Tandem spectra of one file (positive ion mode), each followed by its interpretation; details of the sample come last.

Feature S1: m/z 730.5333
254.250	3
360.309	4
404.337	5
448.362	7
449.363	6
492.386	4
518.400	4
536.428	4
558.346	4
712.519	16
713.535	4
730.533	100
Precursor loses H2O to 712.519. Formula candidates: C42H72N3O7+, score 0.16. Observed at 313 s.

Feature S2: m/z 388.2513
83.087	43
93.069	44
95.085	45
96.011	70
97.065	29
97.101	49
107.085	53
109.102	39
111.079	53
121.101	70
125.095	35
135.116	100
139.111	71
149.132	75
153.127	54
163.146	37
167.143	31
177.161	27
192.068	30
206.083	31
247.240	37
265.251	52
Formula candidates: C20H38NO4S+, score 0.68. Top candidate: [M+H]+ of C20H37NO4S. If C20H38NO4S+: assigned ions: 265.251 C18H33O+, 247.240 C18H31+, 206.083 C8H16NO3S+, 192.068 C7H14NO3S+, 167.143 C11H19O+, 163.146 C12H19+, 153.127 C10H17O+, 149.132 C11H17+, 139.111 C9H15O+, 135.116 C10H15+, 125.095 C8H13O+, 121.101 C9H13+, 111.079 C7H11O+, 109.102 C8H13+, 107.085 C8H11+, 97.101 C7H13+, 97.065 C6H9O+, 96.011 CH6NO2S+, 95.085 C7H11+, 93.069 C7H9+, 83.087 C6H11+. Observed at 422 s.

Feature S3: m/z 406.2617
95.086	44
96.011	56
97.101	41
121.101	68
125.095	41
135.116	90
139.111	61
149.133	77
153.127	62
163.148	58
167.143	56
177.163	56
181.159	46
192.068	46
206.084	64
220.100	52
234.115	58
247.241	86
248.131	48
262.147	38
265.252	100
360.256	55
Precursor loses CH2O2 to 360.256. Formula candidates: C20H40NO5S+, score 0.67. Top candidate: [M+H]+ of C20H39NO5S. If C20H40NO5S+: assigned ions: 360.256 C19H38NO3S+, 265.252 C18H33O+, 262.147 C12H24NO3S+, 248.131 C11H22NO3S+, 247.241 C18H31+, 234.115 C10H20NO3S+, 220.100 C9H18NO3S+, 206.084 C8H16NO3S+, 192.068 C7H14NO3S+, 181.159 C12H21O+, 177.163 C13H21+, 167.143 C11H19O+, 163.148 C12H19+, 153.127 C10H17O+, 149.133 C11H17+, 139.111 C9H15O+, 135.116 C10H15+, 125.095 C8H13O+, 121.101 C9H13+, 97.101 C7H13+, 96.011 CH6NO2S+, 95.086 C7H11+. Observed at 422 s.

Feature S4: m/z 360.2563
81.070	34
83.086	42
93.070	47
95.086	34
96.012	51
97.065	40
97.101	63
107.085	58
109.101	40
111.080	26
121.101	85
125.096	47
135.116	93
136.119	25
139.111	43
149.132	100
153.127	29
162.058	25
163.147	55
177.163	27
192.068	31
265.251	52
Formula candidates: C19H38NO3S+, score 0.77; C22H34NO3+, score 0.11. Top candidate: [M+H]+ of C19H37NO3S. If C19H38NO3S+: main product ions: 265.251 C18H33O+, 192.068 C7H14NO3S+, 177.163 C13H21+, 163.147 C12H19+, 162.058 C6H12NO2S+, 153.127 C10H17O+, 149.132 C11H17+, 139.111 C9H15O+, 135.116 C10H15+, 125.096 C8H13O+, 121.101 C9H13+, 111.080 C7H11O+, 109.101 C8H13+, 107.085 C8H11+, 97.101 C7H13+, 97.065 C6H9O+, 96.012 CH6NO2S+, 95.086 C7H11+, 93.070 C7H9+, 83.086 C6H11+, 81.070 C6H9+. Observed at 421 s.

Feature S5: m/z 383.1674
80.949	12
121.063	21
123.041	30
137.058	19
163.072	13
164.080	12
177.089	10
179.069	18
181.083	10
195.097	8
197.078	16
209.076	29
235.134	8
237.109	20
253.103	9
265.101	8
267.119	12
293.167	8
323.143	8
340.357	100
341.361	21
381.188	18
Precursor loses C6H10O4 to 237.109. Observed at 587 s.

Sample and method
Source given for the study: fish gut microbiome
MS platform: maXis
Sample: method: maXis LC-MS/MS; material: gut microbiome culture with seaweed
Project: Seaweed Digestion Cultures
Keywords: fish, seaweed, metabolomics
Accession: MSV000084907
